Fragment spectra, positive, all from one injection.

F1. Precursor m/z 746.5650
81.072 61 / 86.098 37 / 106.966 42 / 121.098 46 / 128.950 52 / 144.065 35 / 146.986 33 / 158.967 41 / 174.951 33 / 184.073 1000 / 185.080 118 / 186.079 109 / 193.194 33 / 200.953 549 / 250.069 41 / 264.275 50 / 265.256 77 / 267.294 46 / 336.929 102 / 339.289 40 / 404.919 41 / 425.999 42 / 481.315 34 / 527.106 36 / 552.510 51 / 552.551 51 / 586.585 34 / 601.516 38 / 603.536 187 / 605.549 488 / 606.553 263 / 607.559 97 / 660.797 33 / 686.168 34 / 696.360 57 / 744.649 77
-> Ion formula C41H81NO8P+; adduct and structure open. Class: Glycerophospholipids. This scan alone may not settle the call. Estimated probability 0.95. Retention 6.8 min.
Annotated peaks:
  184.073: C9H12O4+•
  250.069: C5H17NO8P+
  603.536: C39H71O4+

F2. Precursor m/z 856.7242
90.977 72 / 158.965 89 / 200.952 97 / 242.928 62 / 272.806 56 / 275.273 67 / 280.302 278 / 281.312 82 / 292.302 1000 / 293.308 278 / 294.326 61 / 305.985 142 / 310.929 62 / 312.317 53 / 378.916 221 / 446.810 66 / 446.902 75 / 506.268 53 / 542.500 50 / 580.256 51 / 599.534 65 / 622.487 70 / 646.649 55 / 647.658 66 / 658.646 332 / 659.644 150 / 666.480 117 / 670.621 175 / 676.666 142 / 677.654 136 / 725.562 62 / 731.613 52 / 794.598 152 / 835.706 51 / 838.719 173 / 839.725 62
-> Probably HexCer 44:1;O3, C50H97NO9, as [M+H]+. Estimated probability 0.76. Retention 6.8 min.
Annotated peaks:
  280.302: C19H38N+
  292.302: C20H38N+
  647.658: C47H83+
  658.646: C48H82+•
  659.644: C47H81N+•
  676.666: C44H86NO3+
  677.654: C47H83NO+•
  731.613: C42H83O9+
  838.719: C50H96NO8+ loss of H2O

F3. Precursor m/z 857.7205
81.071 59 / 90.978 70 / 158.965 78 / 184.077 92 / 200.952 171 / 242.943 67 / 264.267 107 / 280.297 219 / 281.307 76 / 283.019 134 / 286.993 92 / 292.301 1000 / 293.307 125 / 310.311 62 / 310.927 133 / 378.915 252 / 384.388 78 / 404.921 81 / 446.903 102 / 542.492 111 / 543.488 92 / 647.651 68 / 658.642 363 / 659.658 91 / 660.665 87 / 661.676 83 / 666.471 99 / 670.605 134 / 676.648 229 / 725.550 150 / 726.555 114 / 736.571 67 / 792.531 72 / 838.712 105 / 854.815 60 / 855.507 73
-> A weak lead: HexCer 43:2;O3, C49H93NO9, [M+NH4]+. Estimated probability 0.66. Retention 6.8 min.
Annotated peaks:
  81.071: C6H9+
  184.077: C12H10NO+
  292.301: C20H38N+
  384.388: C24H50NO2+
  658.642: C40H84NO5+
  670.605: C40H80NO6+
  676.648: C47H82NO+
  838.712: C49H94N2O8+•

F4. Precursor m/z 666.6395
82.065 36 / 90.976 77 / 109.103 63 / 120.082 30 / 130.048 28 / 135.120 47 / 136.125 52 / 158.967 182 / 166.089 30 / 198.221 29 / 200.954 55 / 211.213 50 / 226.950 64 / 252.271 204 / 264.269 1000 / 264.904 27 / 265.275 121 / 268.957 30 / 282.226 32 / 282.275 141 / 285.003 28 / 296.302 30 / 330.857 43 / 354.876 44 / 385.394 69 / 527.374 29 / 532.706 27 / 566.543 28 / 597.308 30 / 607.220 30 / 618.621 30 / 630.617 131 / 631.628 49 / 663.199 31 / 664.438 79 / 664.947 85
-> Probably Cer 42:1;O3, C42H83NO4, as [M+H]+. Estimated probability 0.76. Retention 6.9 min.
Annotated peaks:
  252.271: C17H34N+
  264.269: C18H34N+

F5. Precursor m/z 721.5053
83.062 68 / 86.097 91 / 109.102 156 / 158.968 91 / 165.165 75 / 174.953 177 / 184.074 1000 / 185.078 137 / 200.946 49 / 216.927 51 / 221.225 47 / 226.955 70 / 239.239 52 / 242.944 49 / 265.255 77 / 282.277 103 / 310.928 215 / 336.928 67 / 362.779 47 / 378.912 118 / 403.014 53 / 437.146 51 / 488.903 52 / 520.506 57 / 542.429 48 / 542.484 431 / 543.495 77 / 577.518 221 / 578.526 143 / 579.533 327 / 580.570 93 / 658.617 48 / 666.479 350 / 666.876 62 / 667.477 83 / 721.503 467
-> Fragments with one fitting formula: 165.165 C12H21+, 109.102 C8H13+, 86.097 C5H12N+, 83.062 C4H7N2+. No formula scored well. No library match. Retention 7.0 min.

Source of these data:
Organism: Prevotella sp. oral taxon 317
Mass spectrometer: maXis
Preparation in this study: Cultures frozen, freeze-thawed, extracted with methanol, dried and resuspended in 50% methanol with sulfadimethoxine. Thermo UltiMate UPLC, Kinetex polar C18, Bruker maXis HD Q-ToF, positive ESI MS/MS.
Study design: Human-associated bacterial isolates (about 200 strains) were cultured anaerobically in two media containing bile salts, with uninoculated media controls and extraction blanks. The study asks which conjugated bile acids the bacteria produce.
Sample: strain: Prevotella sp. F0108; method: polar C18 reverse phase, positive ESI, maXis Q-ToF; extract: methanol; time: 72 h anaerobic incubation; material: bacterial culture; medium: fecal culture medium with bile salts
Project: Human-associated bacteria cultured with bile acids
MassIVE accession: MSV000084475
